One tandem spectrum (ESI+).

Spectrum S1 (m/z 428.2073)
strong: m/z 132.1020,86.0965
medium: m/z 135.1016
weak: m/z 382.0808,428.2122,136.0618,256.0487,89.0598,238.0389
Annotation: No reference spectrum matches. Formula: undetermined. By mass alone: 136.0618 C5H6N5+, 135.1016 C6H15O3+, 132.1020 C6H14NO2+, 86.0965 C5H12N+. Commonly read as 86.0965 (leucine or isoleucine immonium), though other structures fit. tR 0.6 min.

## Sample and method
Sample origin: Cucumis melo
Instrument: Q Exactive
Preparation in this study: Melon root extracts analysed by LC-MS/MS on a Q Exactive; root sections start, middle and end sampled 5 days after bacterization.
Time: 5 days
Material: root, start section
Project: bacterized roots
Tags: Bacterized melon roots
